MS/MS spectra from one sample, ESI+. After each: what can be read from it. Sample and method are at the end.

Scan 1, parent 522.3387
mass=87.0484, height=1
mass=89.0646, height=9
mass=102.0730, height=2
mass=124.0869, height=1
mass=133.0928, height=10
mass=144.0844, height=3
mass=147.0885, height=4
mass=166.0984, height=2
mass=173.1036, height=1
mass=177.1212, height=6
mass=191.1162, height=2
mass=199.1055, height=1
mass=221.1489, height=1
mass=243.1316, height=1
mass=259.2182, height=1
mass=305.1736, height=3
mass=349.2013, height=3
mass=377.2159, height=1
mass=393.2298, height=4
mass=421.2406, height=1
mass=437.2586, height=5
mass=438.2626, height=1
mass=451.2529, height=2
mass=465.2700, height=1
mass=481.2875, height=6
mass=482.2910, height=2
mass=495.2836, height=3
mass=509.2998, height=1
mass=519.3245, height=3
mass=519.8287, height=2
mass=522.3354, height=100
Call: By mass alone: 173.1036 C6H13N4O2+, 124.0869 C6H10N3+. Eluted at 372 s.

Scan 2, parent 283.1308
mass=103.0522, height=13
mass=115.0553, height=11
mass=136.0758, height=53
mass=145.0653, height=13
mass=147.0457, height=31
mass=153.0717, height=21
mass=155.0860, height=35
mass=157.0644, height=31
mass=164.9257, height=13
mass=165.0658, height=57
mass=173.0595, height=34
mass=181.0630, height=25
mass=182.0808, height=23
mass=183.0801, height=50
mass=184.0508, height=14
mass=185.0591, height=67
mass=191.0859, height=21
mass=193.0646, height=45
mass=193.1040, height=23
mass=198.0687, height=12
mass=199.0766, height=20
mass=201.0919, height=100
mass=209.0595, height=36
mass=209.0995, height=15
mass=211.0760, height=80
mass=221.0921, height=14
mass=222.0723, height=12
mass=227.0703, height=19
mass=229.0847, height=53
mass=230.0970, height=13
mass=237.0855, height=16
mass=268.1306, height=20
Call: By mass alone: 155.0860 C12H11+, 136.0758 C8H10NO+. Eluted at 28 s.

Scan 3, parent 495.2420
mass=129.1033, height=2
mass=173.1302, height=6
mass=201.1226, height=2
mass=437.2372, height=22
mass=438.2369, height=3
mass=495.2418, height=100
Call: Tentative composition C20H40NaO12+. (p = 0.55). Eluted at 189 s.

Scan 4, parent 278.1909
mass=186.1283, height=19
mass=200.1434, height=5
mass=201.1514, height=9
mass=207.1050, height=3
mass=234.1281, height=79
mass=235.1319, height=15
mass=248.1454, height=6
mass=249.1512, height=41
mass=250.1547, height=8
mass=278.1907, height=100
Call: Candidate ion formulas, none certain: C20H24N+, score 0.96. If right, neutral C20H23N, [M+H]+. Under C20H24N+: fragments: 234.1281 C17H16N+, 200.1434 C14H18N+, 186.1283 C13H16N+. Eluted at 255 s.

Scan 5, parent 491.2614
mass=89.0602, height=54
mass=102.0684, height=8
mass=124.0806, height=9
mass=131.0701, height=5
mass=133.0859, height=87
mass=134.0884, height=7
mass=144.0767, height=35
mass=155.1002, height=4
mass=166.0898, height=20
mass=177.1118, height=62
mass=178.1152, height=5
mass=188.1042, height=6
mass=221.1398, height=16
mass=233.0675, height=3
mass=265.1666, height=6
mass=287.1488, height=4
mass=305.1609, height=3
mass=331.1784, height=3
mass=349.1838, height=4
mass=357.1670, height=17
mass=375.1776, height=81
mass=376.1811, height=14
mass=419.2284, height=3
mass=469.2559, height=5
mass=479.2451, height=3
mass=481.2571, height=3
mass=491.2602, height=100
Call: Tentative composition C25H40NaO8+. (p = 0.54). Eluted at 233 s.
Peaks: 89.0602 = C4H9O2+ | 131.0701 = C6H11O3+ | 177.1118 = C8H17O4+ | 287.1488 = C14H23O6+ | 349.1838 = C14H30NaO8+ | 357.1670 = C19H26NaO5+ | 375.1776 = C19H28NaO6+ | 491.2602 = C25H40NaO8+ precursor

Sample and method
Organism: Homo sapiens
MS platform: maXis
Preparation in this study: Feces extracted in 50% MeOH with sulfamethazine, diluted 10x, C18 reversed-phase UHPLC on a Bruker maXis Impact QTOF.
This injection: material: feces; clinical group: HIV infection with opioid and methamphetamine addiction; treatment: with buffer; method: C18 RP-UHPLC, Bruker maXis Impact; extract: 50% methanol
Study: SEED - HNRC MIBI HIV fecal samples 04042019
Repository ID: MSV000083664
